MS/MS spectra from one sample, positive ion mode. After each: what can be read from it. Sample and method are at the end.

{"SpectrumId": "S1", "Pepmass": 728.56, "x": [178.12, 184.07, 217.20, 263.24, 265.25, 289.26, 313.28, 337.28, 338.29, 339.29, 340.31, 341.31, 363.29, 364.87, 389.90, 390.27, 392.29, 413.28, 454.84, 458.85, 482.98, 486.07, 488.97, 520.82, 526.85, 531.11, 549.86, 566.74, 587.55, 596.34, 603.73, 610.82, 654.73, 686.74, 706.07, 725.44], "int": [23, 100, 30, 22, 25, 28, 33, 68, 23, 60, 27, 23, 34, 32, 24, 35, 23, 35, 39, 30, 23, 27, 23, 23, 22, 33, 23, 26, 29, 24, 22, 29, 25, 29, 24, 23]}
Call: Best ion formula, uncertain: C41H79NO7P+. A better scan would help confirm this. RT = 445 s

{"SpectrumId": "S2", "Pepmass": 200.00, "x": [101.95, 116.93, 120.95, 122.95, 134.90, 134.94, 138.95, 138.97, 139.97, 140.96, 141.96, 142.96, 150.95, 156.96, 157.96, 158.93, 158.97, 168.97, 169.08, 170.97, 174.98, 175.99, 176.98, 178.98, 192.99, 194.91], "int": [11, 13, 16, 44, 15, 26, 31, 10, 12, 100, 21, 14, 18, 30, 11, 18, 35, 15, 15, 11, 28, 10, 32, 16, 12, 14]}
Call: Reads as inorganic or metal-containing ion. (p = 0.80). RT = 426 s

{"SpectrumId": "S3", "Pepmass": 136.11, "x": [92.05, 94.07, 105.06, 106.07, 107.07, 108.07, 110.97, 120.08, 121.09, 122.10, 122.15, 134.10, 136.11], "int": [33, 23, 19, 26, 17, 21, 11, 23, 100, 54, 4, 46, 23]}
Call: Composition C9H14N+; not identified further. A better scan would help confirm this. RT = 448 s

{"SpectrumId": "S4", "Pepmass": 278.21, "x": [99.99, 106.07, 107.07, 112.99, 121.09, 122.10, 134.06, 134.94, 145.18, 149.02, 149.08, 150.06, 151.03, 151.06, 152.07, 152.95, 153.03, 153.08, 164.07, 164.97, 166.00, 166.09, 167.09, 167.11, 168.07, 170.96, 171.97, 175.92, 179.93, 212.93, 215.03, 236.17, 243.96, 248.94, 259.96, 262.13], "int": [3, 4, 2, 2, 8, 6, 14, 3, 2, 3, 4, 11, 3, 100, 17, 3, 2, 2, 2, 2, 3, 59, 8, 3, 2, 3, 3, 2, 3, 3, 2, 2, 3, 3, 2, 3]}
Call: Likely 2-Ethylhexyl 4-(dimethylamino)benzoate, CCCCC(CC)COC(=O)c1ccc(N(C)C)cc1 (C17H27NO2, [M+H]+). Class: Benzene and substituted derivatives. A better scan would help confirm this. (p = 0.89). RT = 460 s.
Possible structures for C17H27NO2 [M+H]+ (probability): 0.89 2-Ethylhexyl 4-(dimethylamino)benzoate, CCCCC(CC)COC(=O)c1ccc(N(C)C)cc1 | 0.11 something else

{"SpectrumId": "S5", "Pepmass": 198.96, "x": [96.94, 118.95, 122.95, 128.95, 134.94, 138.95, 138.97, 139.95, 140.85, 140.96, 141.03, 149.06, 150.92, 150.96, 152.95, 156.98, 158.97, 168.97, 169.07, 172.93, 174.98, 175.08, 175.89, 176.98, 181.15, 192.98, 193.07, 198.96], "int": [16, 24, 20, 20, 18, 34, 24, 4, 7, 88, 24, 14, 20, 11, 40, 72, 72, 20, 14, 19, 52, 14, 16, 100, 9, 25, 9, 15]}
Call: Reads as inorganic or metal-containing ion. (p = 0.65). RT = 441 s

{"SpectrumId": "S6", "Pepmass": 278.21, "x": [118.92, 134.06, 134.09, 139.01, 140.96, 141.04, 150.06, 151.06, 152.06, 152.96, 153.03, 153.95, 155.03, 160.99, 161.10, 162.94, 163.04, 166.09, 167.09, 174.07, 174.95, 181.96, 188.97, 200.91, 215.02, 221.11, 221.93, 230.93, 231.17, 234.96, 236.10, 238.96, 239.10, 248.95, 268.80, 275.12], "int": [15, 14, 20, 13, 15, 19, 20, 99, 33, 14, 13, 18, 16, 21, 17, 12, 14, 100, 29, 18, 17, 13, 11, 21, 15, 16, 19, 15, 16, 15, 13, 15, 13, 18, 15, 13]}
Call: Tentatively 2-Ethylhexyl 4-(dimethylamino)benzoate, CCCCC(CC)COC(=O)c1ccc(N(C)C)cc1 (C17H27NO2, [M+H]+). RT = 461 s

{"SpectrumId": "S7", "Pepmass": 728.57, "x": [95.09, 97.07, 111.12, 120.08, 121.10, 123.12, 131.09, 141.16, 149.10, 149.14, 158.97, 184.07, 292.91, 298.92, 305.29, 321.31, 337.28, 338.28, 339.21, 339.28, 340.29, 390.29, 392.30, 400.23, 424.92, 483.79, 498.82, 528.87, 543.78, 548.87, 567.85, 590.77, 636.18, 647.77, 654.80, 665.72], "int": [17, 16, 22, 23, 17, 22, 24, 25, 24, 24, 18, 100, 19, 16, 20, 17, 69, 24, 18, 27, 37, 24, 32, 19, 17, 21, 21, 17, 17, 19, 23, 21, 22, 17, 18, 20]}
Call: Best ion formula, uncertain: C41H79NO7P+. A better scan would help confirm this. RT = 453 s

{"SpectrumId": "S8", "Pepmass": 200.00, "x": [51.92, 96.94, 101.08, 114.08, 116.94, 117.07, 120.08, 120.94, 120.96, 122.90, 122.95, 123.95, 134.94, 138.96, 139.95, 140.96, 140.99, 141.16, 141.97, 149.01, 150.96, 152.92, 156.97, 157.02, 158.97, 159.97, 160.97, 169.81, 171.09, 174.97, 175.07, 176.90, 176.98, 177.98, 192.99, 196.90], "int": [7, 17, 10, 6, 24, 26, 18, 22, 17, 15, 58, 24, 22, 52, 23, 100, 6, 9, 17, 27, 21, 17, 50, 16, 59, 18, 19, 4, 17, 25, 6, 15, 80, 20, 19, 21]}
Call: Reads as inorganic or metal-containing ion. (p = 0.65). RT = 433 s

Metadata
Organism: Homo sapiens
Mass spectrometer: maXis
Preparation in this study: Sputum extracted sequentially with ethyl acetate then methanol, dried and redissolved in methanol. Bruker maXis qTOF, water/acetonitrile gradient with 0.1% formic acid, 840 s run, positive ion data-dependent MS/MS.
Extract: ethyl acetate then methanol
Clinical group: cystic fibrosis
Material: sputum
Method: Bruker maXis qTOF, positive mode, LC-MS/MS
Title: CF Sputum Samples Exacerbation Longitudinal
Keywords: cystic fibrosis, sputum
